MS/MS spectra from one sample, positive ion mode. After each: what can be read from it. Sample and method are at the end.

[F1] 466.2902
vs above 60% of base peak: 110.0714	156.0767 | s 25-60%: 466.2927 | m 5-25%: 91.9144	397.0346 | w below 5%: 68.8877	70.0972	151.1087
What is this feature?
C24H40N3O6+; most likely C24H39N3O6 as [M+H]+. No structure assigned. Class: Carboxylic acids and derivatives. A better scan would help confirm this. Confidence 0.74. Observed at 204 s.
Peak formulas, by exact mass: 110.0714 C5H8N3+ | 151.1087 C5H15N2O3+ | 156.0767 C6H10N3O2+ | 466.2927 C24H40N3O6+ (precursor)

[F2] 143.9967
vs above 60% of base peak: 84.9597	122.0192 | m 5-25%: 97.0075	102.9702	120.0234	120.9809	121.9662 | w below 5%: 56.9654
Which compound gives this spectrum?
Likely inorganic or metal-containing ion. A better scan would help confirm this. Confidence 0.78. Observed at 207 s.

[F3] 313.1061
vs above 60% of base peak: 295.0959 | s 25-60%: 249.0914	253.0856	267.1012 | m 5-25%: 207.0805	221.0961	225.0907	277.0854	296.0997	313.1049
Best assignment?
C18H17O5+; most likely C18H16O5 as [M+H]+. No structure assigned. Confidence 0.90. Observed at 206 s.
Peak formulas, by exact mass: 207.0805 C15H11O+ | 221.0961 C16H13O+ loss of C2H4O4 | 225.0907 C15H13O2+ loss of C3H4O3 | 249.0914 C17H13O2+ loss of CH2O2 + H2O | 253.0856 C16H13O3+ loss of C2H4O2 | 267.1012 C17H15O3+ loss of CH2O2 | 277.0854 C18H13O3+ loss of 2 H2O | 295.0959 C18H15O4+ loss of H2O | 313.1049 C18H17O5+ (precursor)

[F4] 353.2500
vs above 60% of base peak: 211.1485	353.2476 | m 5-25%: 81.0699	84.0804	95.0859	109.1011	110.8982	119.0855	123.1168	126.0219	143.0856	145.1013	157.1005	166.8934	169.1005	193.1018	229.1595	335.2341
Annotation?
By mass alone: 145.1013 C11H13+, 143.0856 C11H11+, 123.1168 C9H15+, 119.0855 C9H11+, 109.1011 C8H13+, 95.0859 C7H11+, 84.0804 C5H10N+, 81.0699 C6H9+. Observed at 214 s.

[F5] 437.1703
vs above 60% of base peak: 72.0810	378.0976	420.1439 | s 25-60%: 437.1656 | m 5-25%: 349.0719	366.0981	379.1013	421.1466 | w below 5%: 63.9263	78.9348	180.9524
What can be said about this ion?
Mass differences fit NH3 to 420.1439, C3H9N to 378.0976. Candidate ion formulas, none certain: C24H25N2O6+ (score 0.75, explains 77%); C21H26FN2O7+ (score 0.17, explains 77%). If C24H25N2O6+: peaks explained: 420.1439 C24H22NO6+, 378.0976 C21H16NO6+, 366.0981 C20H16NO6+, 349.0719 C20H13O6+, 72.0810 C4H10N+. Observed at 205 s.

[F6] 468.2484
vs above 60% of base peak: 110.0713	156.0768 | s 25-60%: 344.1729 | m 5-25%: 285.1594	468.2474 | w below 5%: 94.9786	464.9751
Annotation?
Candidate ion formulas, none certain: C26H34N3O5+ (score 0.68, explains 73%). If right, neutral C26H33N3O5, [M+H]+. If C26H34N3O5+: assigned ions: 285.1594 C17H21N2O2+, 156.0768 C6H10N3O2+, 110.0713 C5H8N3+. Observed at 213 s.

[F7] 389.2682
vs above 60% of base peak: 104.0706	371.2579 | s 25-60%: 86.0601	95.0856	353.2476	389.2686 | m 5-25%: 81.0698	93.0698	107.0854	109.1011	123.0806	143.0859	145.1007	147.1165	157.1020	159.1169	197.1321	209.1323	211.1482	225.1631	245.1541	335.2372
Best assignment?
Best ion formula, uncertain: C24H37O4+. Class: Steroids and steroid derivatives. Confidence 0.76. Observed at 218 s.
Peak formulas, by exact mass: 81.0698 C6H9+ | 93.0698 C7H9+ | 95.0856 C7H11+ | 107.0854 C8H11+ | 109.1011 C8H13+ | 123.0806 C8H11O+ | 143.0859 C11H11+ | 145.1007 C11H13+ | 147.1165 C11H15+ | 157.1020 C12H13+ | 159.1169 C12H15+ | 197.1321 C15H17+ | 209.1323 C16H17+ | 211.1482 C16H19+ | 225.1631 C17H21+ | 245.1541 C16H21O2+ | 335.2372 C24H31O+ loss of 3 H2O | 353.2476 C24H33O2+ loss of 2 H2O | 371.2579 C24H35O3+ loss of H2O | 389.2686 C24H37O4+ (precursor)

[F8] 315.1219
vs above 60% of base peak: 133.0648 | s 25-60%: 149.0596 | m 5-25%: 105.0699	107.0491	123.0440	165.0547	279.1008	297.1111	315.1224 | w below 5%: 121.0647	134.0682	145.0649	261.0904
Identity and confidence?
Tentatively 6-Hydroxyenterolactone, O=C1OCC(Cc2cccc(O)c2)C1Cc1cc(O)ccc1O or a related isomer (C18H18O5, [M+H]+). Confidence 0.52. Observed at 216 s.
Peak formulas, by exact mass: 105.0699 C8H9+ | 107.0491 C7H7O+ | 121.0647 C8H9O+ | 123.0440 C7H7O2+ | 133.0648 C9H9O+ | 145.0649 C10H9O+ | 149.0596 C9H9O2+ | 165.0547 C9H9O3+ | 279.1008 C18H15O3+ loss of 2 H2O | 297.1111 C18H17O4+ loss of H2O | 315.1224 C18H19O5+ (precursor)
Structure candidates for C18H18O5 [M+H]+, most likely first: 5-Hydroxyenterolactone, O=C1OCC(Cc2cccc(O)c2)C1Cc1cc(O)cc(O)c1 0.26 | 4'-Hydroxyenterolactone, O=C1OCC(Cc2ccc(O)c(O)c2)C1Cc1cccc(O)c1 0.10 | 4-Hydroxyenterolactone, O=C1OCC(Cc2cccc(O)c2)C1Cc1ccc(O)c(O)c1 0.08 | 6'-Hydroxyenterolactone, O=C1OCC(Cc2cc(O)ccc2O)C1Cc1cccc(O)c1 0.04 | 6-Hydroxyenterolactone, O=C1OCC(Cc2cccc(O)c2)C1Cc1cc(O)ccc1O 0.04 | something else 0.48

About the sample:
Organism: Mus musculus
MS platform: Q Exactive
Material: feces
Social defeat: SHC
Strain: C57BL/6N
Time: day 48
Method: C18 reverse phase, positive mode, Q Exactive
Latitude and longitude as deposited: 40.10 N, 107.25 W
Treatment: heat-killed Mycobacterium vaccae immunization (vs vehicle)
Setting: chronic disruption of rhythms
Project: ONR Primary - Stool
